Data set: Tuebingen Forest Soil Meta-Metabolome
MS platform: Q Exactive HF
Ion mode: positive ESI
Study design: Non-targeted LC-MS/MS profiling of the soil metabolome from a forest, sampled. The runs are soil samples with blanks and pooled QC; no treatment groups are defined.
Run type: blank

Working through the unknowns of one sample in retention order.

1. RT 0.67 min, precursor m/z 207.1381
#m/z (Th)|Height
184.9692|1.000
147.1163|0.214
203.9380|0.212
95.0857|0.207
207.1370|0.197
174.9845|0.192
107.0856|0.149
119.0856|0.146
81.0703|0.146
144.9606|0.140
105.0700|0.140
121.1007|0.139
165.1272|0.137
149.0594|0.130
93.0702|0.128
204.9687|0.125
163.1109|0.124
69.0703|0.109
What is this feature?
Best ion formula, uncertain: C13H19O2+.

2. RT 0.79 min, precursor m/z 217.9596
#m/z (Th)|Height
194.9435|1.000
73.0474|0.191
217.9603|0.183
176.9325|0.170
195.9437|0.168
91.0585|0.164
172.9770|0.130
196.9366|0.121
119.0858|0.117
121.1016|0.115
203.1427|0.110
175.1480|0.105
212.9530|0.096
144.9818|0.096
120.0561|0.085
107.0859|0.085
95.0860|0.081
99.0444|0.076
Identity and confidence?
No confident match or formula.

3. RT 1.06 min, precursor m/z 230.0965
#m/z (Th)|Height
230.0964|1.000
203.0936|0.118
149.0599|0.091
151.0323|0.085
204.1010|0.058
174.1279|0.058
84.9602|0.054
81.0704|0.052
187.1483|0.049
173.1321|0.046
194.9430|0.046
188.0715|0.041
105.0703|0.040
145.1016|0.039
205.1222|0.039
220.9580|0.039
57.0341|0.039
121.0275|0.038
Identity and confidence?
By mass alone: 105.0703 C8H9+, 81.0704 C6H9+, 57.0341 C3H5O+.

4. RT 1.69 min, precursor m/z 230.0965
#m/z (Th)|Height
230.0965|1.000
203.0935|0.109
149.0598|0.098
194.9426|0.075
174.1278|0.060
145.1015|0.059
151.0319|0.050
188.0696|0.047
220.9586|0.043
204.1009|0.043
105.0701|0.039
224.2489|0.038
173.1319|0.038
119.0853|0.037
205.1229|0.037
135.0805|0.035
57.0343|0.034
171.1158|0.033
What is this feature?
By mass alone: 135.0805 C9H11O+, 105.0701 C8H9+.

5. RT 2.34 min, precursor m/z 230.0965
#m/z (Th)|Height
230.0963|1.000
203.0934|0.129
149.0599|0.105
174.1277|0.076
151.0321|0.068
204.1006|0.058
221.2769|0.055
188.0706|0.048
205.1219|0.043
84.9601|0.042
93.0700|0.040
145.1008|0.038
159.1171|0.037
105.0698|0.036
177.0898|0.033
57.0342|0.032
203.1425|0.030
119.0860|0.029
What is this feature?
By mass alone: 119.0860 C9H11+, 105.0698 C8H9+, 93.0700 C7H9+.

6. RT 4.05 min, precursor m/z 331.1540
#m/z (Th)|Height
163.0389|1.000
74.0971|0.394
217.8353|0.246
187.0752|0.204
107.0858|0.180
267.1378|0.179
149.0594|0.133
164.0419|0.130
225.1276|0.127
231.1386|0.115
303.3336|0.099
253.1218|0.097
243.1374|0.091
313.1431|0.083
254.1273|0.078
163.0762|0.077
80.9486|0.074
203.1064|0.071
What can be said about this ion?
Likely formula C19H22O5 ([M+H]+, ion C19H23O5+).
Annotated peaks: 267.1378 C18H19O2+ | 231.1386 C15H19O2+ | 225.1276 C16H17O+ | 203.1064 C13H15O2+ | 187.0752 C12H11O2+ | 163.0762 C10H11O2+ | 163.0389 C9H7O3+ | 149.0594 C9H9O2+ | 107.0858 C8H11+
Ranked candidates for C19H22O5 [M+H]+: CC(=CCOc1ccc2ccc(=O)oc2c1)CCC(=O)C(C)(C)O: 6% | C=C(C)C(O)C(O)CC(C)=CCOc1ccc2ccc(=O)oc2c1: 3% | CC(=CCOc1ccc2ccc(=O)oc2c1)CC=CC(C)(C)OO: 3% | other: 88%

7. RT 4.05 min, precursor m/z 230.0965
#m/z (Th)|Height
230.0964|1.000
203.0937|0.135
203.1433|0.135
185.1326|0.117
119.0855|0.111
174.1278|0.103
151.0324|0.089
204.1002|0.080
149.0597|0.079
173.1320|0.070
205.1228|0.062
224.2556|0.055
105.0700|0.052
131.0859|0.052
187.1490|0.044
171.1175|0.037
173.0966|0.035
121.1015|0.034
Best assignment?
By mass alone: 121.1015 C9H13+, 105.0700 C8H9+.

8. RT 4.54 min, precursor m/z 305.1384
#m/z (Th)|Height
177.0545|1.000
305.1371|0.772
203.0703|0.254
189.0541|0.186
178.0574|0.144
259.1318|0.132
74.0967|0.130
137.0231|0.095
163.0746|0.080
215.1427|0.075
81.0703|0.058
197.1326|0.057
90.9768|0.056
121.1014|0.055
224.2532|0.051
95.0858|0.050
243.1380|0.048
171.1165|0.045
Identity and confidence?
By mass alone: 121.1014 C9H13+, 95.0858 C7H11+, 81.0703 C6H9+, 74.0967 C4H12N+.
